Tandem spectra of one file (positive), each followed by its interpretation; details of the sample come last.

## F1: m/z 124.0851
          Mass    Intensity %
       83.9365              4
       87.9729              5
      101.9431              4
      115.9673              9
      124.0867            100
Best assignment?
Likely inorganic or metal-containing ion. A better scan would help confirm this. Confidence 0.76. Retention 596 s.

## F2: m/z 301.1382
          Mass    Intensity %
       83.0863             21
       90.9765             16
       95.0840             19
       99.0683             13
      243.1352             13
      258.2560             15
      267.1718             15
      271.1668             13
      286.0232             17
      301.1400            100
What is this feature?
Best ion formula, uncertain: C16H22NaO4+. A better scan would help confirm this. Retention 485 s.

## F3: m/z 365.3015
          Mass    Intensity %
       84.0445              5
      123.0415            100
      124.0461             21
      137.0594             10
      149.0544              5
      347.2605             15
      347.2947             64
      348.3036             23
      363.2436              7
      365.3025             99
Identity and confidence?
The ion is C23H41O3+. A better scan would help confirm this. Retention 526 s.

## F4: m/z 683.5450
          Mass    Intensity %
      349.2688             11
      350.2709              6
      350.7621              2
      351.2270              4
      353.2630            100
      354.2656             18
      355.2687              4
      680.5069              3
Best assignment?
Assigned ions: 353.2630 C19H38NaO4+, 349.2688 C20H38NaO3+. Best ion formula, uncertain: C38H76NaO8+. Confidence 0.65. Retention 578 s.

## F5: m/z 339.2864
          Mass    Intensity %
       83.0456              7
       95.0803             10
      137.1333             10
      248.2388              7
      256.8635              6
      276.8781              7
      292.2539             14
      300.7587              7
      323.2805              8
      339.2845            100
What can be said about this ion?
Fragments with one fitting formula: 137.1333 C10H17+. Retention 584 s.

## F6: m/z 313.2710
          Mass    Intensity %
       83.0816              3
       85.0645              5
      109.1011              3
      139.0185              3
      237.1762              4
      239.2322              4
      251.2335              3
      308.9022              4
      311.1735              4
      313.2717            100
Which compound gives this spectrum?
Best ion formula, uncertain: C19H37O3+. A better scan would help confirm this. Retention 566 s.

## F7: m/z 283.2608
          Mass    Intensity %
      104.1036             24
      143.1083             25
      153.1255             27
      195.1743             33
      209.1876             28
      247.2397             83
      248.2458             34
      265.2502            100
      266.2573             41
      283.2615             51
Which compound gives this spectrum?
Peaks explained: 265.2502 C18H33O+, 247.2397 C18H31+, 195.1743 C13H23O+. Best ion formula, uncertain: C18H35O2+. Confidence 0.61. Retention 510 s.

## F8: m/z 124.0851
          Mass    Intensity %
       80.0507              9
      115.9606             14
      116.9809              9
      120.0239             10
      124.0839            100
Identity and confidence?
Likely inorganic or metal-containing ion. A better scan would help confirm this. Confidence 0.74. Retention 562 s.

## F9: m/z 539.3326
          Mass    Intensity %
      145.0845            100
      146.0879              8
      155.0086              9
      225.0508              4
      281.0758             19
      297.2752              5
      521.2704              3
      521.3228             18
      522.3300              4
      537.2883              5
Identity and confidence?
Main product ions: 521.3228 C26H50O8P+, 281.0758 C10H18O7P+, 145.0845 C7H13O3+. Best ion formula, uncertain: C26H52O9P+. Retention 591 s.

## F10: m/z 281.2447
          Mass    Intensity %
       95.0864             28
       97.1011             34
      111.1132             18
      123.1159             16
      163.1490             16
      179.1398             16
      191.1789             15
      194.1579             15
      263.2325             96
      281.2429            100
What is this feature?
Mass differences fit H2O to 263.2325. Fragments with one fitting formula: 97.1011 C7H13+. Retention 577 s.

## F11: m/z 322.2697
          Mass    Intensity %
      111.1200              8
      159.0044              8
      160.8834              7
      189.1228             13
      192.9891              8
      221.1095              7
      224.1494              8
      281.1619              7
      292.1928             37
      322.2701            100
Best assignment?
Best ion formula, uncertain: C18H37NNaO2+. This ion alone may not settle the call. Retention 533 s.

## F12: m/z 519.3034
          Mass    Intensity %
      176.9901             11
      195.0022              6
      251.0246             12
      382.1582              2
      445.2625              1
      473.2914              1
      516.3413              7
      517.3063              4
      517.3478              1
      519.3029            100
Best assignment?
The ion is C24H49NaO8P+. This ion alone may not settle the call. Retention 574 s.

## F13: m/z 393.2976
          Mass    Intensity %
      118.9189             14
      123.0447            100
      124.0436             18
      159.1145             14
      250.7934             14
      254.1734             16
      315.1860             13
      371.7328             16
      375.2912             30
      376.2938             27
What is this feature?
Best ion formula, uncertain: C24H41O4+. A better scan would help confirm this. Much of the strong signal is not assigned to this ion. Retention 531 s.

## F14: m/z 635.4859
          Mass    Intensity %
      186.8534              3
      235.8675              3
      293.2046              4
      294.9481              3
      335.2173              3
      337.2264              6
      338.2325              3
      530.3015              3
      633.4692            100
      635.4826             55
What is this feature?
Best ion formula, uncertain: C36H68NaO7+. A better scan would help confirm this. Retention 571 s.

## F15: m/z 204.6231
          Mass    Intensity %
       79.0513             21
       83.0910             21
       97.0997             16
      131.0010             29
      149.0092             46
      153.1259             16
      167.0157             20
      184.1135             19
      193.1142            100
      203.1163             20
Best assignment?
No confident match or formula. Retention 528 s.

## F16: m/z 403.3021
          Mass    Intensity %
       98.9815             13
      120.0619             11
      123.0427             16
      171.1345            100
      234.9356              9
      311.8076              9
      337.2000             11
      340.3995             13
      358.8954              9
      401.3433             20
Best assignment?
Best ion formula, uncertain: C22H43O6+. A better scan would help confirm this. Much of the strong signal is not assigned to this ion. Retention 600 s.

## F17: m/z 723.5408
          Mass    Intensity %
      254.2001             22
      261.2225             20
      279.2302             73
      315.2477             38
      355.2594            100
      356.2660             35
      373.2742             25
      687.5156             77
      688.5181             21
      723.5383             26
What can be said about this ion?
Mass differences fit 2 H2O to 687.5156. Retention 485 s.

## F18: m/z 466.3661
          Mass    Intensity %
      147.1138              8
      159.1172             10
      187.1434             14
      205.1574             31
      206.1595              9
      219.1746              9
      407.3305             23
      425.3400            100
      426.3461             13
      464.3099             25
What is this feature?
Best ion formula, uncertain: C31H48NO2+. This ion alone may not settle the call. Confidence 0.84. Retention 487 s.

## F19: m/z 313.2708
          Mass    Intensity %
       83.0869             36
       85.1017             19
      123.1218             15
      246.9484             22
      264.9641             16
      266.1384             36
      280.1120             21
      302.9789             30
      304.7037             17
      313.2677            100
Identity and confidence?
Fragments with one fitting formula: 85.1017 C6H13+, 83.0869 C6H11+. Retention 481 s.

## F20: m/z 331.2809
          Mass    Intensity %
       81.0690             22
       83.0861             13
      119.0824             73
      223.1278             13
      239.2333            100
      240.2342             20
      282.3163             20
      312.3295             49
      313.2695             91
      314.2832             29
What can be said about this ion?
The ion is C19H39O4+. A better scan would help confirm this. Much of the strong signal is not assigned to this ion. Retention 480 s.

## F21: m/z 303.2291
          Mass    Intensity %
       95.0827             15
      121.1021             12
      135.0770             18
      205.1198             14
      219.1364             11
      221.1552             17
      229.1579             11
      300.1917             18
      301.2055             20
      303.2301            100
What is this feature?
The ion is C20H31O2+. A better scan would help confirm this. Retention 552 s.

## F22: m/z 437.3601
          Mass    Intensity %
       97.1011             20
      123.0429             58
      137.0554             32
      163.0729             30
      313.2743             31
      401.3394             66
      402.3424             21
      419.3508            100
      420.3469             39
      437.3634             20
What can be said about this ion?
Main product ions: 419.3508 C27H47O3+, 401.3394 C27H45O2+, 313.2743 C19H37O3+, 123.0429 C7H7O2+. Best ion formula, uncertain: C27H49O4+. Confidence 0.59. Retention 536 s.

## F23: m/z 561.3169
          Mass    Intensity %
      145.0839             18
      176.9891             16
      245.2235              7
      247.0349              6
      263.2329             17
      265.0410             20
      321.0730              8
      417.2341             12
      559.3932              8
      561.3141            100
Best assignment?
The ion is C26H51NaO9P+. This ion alone may not settle the call. Retention 587 s.

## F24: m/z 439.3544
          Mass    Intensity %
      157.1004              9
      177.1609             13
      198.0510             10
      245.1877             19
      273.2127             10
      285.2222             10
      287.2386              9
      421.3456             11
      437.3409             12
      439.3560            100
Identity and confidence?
Assigned ions: 421.3456 C30H45O+, 245.1877 C17H25O+. Best ion formula, uncertain: C30H47O2+. Retention 479 s.

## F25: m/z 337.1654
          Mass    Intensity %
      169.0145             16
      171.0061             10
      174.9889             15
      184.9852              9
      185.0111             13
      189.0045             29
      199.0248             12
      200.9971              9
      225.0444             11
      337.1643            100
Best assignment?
Unassigned. Retention 589 s.

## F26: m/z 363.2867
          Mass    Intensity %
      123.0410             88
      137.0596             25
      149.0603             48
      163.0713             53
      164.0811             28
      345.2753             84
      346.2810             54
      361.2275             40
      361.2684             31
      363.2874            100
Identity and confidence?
The ion is C23H39O3+. A better scan would help confirm this. Retention 503 s.

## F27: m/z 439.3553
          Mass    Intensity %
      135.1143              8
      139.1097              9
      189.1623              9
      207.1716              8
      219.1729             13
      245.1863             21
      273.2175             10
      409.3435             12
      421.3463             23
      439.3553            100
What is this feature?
Fragments: 421.3463 C30H45O+, 409.3435 C29H45O+, 219.1729 C15H23O+, 189.1623 C14H21+. The ion is C30H47O2+. Retention 527 s.

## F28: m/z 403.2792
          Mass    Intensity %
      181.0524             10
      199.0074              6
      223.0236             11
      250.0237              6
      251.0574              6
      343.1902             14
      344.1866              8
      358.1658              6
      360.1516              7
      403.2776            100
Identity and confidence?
Best ion formula, uncertain: C23H40NaO4+. This ion alone may not settle the call. Retention 585 s.

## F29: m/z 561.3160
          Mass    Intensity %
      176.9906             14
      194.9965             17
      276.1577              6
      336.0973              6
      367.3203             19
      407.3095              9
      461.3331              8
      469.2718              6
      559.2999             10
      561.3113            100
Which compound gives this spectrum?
A weak lead: LPG 20:1, C26H51O9P, [M+Na]+. This ion alone may not settle the call. Confidence 0.54. Retention 566 s.

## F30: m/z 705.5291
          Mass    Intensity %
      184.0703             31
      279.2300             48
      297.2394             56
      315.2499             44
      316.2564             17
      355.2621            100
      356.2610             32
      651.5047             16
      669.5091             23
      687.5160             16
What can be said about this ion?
Mass differences fit H2O to 687.5160, 2 H2O to 669.5091. Retention 569 s.

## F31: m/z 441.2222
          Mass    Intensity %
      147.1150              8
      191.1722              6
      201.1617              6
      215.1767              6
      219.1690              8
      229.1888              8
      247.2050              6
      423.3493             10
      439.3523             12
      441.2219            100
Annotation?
Best ion formula, uncertain: C24H34NaO6+. A better scan would help confirm this. Retention 483 s.

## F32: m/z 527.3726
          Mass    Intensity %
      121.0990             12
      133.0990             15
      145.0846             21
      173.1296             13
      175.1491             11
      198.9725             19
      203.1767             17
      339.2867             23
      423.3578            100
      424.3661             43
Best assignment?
Best ion formula, uncertain: C33H51O5+. A better scan would help confirm this. Confidence 0.74. Retention 483 s.

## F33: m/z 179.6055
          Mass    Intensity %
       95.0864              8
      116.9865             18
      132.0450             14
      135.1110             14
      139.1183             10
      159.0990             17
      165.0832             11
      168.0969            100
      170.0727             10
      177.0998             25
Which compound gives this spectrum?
Unknown. Retention 555 s.

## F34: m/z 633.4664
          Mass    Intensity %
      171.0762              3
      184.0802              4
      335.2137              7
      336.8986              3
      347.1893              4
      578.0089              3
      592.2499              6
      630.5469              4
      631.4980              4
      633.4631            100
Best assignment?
Best ion formula, uncertain: C36H66NaO7+. A better scan would help confirm this. Retention 574 s.

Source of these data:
Organism: Mus musculus
Acquired on: maXis
Preparation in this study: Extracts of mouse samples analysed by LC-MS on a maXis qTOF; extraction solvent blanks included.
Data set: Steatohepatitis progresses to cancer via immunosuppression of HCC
Tags: HCC, NAFLD, NASH
MassIVE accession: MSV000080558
